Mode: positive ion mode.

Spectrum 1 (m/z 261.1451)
80.948	37
82.945	38
125.071	118 [C6H9N2O+]
139.087	494 [C7H11N2O+]
140.071	93 [C7H10NO2+]
163.087	92 [C9H11N2O+ loss of C2H10O4]
167.082	48 [C8H11N2O2+ loss of C3H10O3]
181.097	281 [C9H13N2O2+ loss of C2H8O3]
183.113	50 [C9H15N2O2+ loss of C2H6O3]
201.123	407 [C9H17N2O3+ loss of C2H4O2]
219.134	1000 [C9H19N2O4+ loss of C2H2O]
243.134	230 [C11H19N2O4+ loss of H2O]
261.145	330 [C11H21N2O5+ precursor]
Call: Ion C11H21N2O5+, likely [M+H]+ of C11H20N2O5; structure open. Confidence 0.80. Eluted at 1.3 min.
Ranked candidates for C11H20N2O5 [M+H]+: pochonicine, CC(=O)NCC1C(O)C(O)C2C(O)CC(CO)N12: 12% | something else: 88%

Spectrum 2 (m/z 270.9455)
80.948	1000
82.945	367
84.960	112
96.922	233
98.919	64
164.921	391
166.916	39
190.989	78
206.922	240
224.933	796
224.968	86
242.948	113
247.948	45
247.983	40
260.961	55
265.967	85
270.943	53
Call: Likely inorganic or metal-containing ion. Confidence 0.80. Eluted at 0.6 min.

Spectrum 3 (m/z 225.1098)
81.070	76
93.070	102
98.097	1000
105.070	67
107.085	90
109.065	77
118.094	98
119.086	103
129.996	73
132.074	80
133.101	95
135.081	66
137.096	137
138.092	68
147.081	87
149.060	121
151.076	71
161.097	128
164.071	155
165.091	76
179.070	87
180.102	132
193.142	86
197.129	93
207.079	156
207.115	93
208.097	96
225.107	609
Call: Fragments with one fitting formula: 151.076 C9H11O2+, 81.070 C6H9+. Eluted at 3.2 min.

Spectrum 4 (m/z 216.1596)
85.064	59 [C5H9O+]
88.111	50
93.069	61
95.048	53 [C6H7O+]
95.086	51 [C7H11+]
97.064	71
107.086	98 [C8H11+]
121.065	53 [C8H9O+ loss of C3H13NO2]
121.101	103 [C9H13+ loss of C2H9NO3]
123.081	155 [C8H11O+ loss of C3H11NO2]
135.117	305 [C10H15+ loss of CH7NO3]
141.091	333 [C8H13O2+ loss of C3H9NO]
145.101	40 [C11H13+ loss of H9NO3]
149.060	42
152.144	143 [C10H18N+ loss of CH2O2 + H2O]
153.128	184 [C10H17O+ loss of CH5NO2]
163.112	191 [C11H15O+ loss of 2 H2O + NH3]
170.154	596 [C10H20NO+ loss of CH2O2]
180.138	80 [C11H18NO+ loss of 2 H2O]
181.088	39
181.122	635 [C11H17O2+ loss of H2O + NH3]
198.149	1000 [C11H20NO2+ loss of H2O]
199.133	136 [C11H19O3+ loss of NH3]
Call: Composition C11H22NO3+; not identified further. A better scan would help confirm this. Confidence 0.98. Eluted at 5.9 min.

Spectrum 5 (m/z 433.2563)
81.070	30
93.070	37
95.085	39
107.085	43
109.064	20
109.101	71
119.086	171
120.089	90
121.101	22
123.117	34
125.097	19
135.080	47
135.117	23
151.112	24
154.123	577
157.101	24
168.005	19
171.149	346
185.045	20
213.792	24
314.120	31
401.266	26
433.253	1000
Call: Fragments with one fitting formula: 171.149 C9H19N2O+, 154.123 C9H16NO+, 135.080 C9H11O+, 123.117 C9H15+, 119.086 C9H11+, 95.085 C7H11+, 93.070 C7H9+, 81.070 C6H9+. Candidate ion formulas, none certain: C21H33N6O4+, score 0.10. Eluted at 10.8 min.

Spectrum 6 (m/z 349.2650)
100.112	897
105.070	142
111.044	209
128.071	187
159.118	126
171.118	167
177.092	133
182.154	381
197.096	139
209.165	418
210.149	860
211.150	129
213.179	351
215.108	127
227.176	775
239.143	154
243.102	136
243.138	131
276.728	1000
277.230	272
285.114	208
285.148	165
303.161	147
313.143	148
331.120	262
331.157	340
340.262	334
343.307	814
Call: Fragments with one fitting formula: 128.071 C6H10NO2+, 111.044 C6H7O2+, 105.070 C8H9+, 100.112 C6H14N+. Eluted at 4.7 min.

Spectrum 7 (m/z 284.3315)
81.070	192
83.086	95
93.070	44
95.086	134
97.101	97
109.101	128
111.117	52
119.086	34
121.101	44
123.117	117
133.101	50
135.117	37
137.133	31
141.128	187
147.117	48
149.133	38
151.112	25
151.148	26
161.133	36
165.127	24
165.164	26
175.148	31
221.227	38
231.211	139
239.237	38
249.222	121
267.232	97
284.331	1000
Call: Tentative composition C19H42N+. This spectrum alone may not be enough to confirm it. Eluted at 10.3 min.

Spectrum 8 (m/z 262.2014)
81.070	155 [C6H9+]
83.049	288 [C5H7O+]
85.065	335 [C5H9O+]
95.049	141 [C6H7O+]
99.044	121 [C5H7O2+]
99.081	234 [C6H11O+]
101.060	368 [C5H9O2+]
107.086	170 [C8H11+]
109.101	751 [C8H13+]
117.091	161 [C6H13O2+]
121.101	200 [C9H13+]
123.080	224 [C8H11O+]
127.076	360 [C7H11O2+]
127.112	546 [C8H15O+]
135.080	126 [C9H11O+]
135.102	807 [C6H15O3+]
149.096	163 [C10H13O+]
151.112	236 [C10H15O+]
153.091	311
169.123	141 [C10H17O2+ loss of C3H11NO2]
181.124	258
191.143	185 [C13H19O+ loss of H9NO3]
195.102	190
209.154	638 [C13H21O2+ loss of 2 H2O + NH3]
213.112	164
217.143	373 [C11H21O4+ loss of C2H7N]
227.129	117
227.164	1000 [C13H23O3+ loss of H2O + NH3]
Call: Tentative composition C13H28NO4+. Confidence 0.78. Eluted at 4.8 min.

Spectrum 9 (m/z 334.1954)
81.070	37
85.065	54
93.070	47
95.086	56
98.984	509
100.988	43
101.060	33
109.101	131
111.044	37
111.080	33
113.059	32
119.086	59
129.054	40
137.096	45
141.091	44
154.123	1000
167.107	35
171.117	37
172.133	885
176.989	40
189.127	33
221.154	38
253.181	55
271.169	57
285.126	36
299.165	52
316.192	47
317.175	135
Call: Fragments with one fitting formula: 154.123 C9H16NO+, 119.086 C9H11+, 109.101 C8H13+, 95.086 C7H11+, 85.065 C5H9O+. Eluted at 9.5 min.

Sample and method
Source given for the study: environmental samples
MS platform: Q Exactive
Material: reef water dissolved organic matter
Setting: coral reef
Dataset: Moorea2021 Diel PearlJam Recharge
